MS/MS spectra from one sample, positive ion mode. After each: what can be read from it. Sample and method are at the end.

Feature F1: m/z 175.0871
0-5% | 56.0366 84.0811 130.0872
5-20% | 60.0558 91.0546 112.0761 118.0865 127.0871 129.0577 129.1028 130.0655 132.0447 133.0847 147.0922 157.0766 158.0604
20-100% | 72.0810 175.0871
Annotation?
Assigned ions: 158.0604 C10H8NO+, 132.0447 C8H6NO+, 130.0655 C9H8N+, 91.0546 C7H7+. Ion formula probably C10H11N2O+. CE 30.

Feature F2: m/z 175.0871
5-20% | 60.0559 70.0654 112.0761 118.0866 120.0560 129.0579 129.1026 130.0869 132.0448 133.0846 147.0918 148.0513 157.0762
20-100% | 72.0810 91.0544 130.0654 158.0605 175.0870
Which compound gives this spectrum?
Ion formula probably C10H11N2O+. CE 30.

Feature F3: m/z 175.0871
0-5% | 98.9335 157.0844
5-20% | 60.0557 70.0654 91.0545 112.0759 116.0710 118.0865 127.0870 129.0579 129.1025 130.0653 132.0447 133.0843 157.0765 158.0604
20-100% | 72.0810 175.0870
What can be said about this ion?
Assigned ions: 158.0604 C10H8NO+, 130.0653 C9H8N+. Ion formula probably C10H11N2O+. CE 30.

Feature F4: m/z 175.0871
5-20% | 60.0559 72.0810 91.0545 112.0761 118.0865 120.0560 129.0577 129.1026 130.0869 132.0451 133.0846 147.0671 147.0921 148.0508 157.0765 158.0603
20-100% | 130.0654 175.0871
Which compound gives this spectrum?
Ion formula probably C10H11N2O+. CE 30.

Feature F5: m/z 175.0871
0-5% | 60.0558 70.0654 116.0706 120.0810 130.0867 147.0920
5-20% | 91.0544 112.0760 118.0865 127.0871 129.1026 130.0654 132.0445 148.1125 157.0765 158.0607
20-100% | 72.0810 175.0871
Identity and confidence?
Main product ions: 158.0607 C10H8NO+, 130.0654 C9H8N+. Ion formula probably C10H11N2O+. CE 30.

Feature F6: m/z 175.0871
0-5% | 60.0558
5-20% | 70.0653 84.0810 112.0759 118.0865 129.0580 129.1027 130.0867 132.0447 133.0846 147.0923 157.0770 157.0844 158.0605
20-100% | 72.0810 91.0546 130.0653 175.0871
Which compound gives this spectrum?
Peaks explained: 130.0653 C9H8N+, 91.0546 C7H7+. Ion formula probably C10H11N2O+. CE 30.

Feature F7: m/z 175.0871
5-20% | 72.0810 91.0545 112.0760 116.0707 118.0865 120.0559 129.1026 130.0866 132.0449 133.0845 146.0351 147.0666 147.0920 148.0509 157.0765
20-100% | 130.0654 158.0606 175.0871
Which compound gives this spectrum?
Ion formula probably C10H11N2O+. CE 30.

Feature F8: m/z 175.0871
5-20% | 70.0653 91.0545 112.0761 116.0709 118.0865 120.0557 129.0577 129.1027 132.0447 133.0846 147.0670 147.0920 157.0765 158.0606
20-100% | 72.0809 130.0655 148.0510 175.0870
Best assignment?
Ion formula probably C10H11N2O+. CE 30.

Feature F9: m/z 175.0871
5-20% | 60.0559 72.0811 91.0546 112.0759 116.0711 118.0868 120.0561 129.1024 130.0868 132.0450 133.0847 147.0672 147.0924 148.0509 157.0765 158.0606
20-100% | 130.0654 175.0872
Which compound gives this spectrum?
Fragments: 158.0606 C10H8NO+, 157.0765 C10H9N2+, 147.0924 C9H11N2+, 132.0450 C8H6NO+, 130.0654 C9H8N+, 91.0546 C7H7+. Ion formula probably C10H11N2O+. CE 30.

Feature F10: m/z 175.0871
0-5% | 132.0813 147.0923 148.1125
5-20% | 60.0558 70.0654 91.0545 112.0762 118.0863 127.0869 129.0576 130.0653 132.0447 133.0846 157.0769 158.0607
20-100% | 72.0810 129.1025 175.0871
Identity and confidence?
Main product ions: 158.0607 C10H8NO+, 130.0653 C9H8N+, 91.0545 C7H7+. Ion formula probably C10H11N2O+. CE 30.

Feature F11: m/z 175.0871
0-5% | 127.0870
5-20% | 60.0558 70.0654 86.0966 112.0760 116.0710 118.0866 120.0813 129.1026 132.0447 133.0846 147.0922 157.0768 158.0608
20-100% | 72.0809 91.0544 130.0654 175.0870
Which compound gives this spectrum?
Main product ions: 158.0608 C10H8NO+, 157.0768 C10H9N2+, 147.0922 C9H11N2+, 130.0654 C9H8N+, 91.0544 C7H7+, 70.0654 C4H8N+. Ion formula probably C10H11N2O+. CE 30.

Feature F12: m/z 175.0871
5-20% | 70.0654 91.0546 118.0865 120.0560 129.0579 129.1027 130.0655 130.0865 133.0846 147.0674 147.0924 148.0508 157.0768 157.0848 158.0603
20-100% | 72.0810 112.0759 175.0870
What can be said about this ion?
Ion formula C10H11N2O+; adduct and structure open. CE 30.

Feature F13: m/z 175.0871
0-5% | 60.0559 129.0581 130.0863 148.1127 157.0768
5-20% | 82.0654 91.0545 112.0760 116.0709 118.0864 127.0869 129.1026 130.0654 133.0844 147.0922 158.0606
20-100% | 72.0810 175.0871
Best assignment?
Ion formula probably C10H11N2O+. CE 30.

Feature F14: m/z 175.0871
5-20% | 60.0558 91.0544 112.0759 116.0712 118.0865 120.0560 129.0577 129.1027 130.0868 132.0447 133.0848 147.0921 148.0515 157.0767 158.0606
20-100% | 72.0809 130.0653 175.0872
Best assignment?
Ion formula probably C10H11N2O+. CE 30.

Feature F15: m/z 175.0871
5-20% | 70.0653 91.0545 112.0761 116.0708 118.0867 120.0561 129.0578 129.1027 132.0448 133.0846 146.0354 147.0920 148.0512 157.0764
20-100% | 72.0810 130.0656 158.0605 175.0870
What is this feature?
Ion formula probably C10H11N2O+. CE 30.

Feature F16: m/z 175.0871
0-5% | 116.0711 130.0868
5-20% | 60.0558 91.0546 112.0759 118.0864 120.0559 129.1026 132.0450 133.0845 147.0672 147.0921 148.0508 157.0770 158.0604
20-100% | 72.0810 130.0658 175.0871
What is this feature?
Ion formula probably C10H11N2O+. CE 30.

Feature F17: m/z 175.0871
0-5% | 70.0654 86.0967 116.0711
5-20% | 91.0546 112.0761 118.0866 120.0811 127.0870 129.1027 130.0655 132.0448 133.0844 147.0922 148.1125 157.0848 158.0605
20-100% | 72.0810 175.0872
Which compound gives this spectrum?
Fragments: 158.0605 C10H8NO+, 147.0922 C9H11N2+, 130.0655 C9H8N+, 91.0546 C7H7+. Ion formula probably C10H11N2O+. CE 30.

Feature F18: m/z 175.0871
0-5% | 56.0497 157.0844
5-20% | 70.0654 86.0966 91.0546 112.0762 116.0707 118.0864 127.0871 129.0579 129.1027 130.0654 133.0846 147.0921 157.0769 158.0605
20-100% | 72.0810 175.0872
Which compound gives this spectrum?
Fragment formulas: 158.0605 C10H8NO+, 157.0769 C10H9N2+, 147.0921 C9H11N2+, 130.0654 C9H8N+, 91.0546 C7H7+, 70.0654 C4H8N+. Ion formula probably C10H11N2O+. CE 30.

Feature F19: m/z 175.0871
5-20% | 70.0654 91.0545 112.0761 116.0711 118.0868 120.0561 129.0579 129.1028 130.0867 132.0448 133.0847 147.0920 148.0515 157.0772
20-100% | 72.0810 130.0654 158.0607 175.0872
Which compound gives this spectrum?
Ion formula probably C10H11N2O+. CE 30.

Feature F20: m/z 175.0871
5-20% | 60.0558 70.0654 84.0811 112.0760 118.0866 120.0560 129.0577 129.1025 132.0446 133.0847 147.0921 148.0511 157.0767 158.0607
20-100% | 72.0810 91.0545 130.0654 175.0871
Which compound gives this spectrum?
Ion formula probably C10H11N2O+. CE 30.

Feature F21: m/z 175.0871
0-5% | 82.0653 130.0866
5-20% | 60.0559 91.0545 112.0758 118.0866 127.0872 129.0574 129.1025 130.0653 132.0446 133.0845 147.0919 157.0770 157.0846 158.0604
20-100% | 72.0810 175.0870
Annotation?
Ion formula probably C10H11N2O+. CE 30.

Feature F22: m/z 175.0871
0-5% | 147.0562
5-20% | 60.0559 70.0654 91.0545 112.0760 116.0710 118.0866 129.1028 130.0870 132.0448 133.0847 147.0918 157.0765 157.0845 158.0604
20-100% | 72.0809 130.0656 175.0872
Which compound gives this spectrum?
Mass differences fit NH3 to 158.0604, H2O to 157.0765, CO to 147.0918, CH3NO to 130.0656. Low-mass fragments fit 157.0765 C10H9N2+, 147.0918 C9H11N2+, 130.0656 C9H8N+, 91.0545 C7H7+. Possible markers: 130.0656 (indole methylene), 91.0545 (benzyl or tropylium). CE 30.

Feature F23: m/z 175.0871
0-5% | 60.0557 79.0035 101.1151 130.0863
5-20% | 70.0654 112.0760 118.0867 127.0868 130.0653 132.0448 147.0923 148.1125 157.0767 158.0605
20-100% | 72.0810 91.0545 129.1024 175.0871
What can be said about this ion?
Ion formula probably C10H11N2O+. CE 30.

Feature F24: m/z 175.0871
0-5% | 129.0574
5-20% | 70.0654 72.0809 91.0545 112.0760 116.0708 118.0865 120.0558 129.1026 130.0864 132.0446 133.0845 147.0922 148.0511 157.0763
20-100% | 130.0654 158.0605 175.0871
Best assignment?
Fragment formulas: 158.0605 C10H8NO+, 130.0654 C9H8N+. Ion formula probably C10H11N2O+. CE 30.

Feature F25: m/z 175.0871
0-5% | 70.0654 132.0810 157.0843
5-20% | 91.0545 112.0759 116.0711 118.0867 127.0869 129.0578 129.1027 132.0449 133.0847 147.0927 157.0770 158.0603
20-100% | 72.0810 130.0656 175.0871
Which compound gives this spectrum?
Fragment formulas: 158.0603 C10H8NO+, 130.0656 C9H8N+, 91.0545 C7H7+. Ion formula probably C10H11N2O+. CE 30.

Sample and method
Sample origin: Bacteroides uniformis
Mass spectrometer: Thermo Orbitrap Exploris 480
Medium: tryptic soy broth
Material: culture supernatant
Strain: strain B4
This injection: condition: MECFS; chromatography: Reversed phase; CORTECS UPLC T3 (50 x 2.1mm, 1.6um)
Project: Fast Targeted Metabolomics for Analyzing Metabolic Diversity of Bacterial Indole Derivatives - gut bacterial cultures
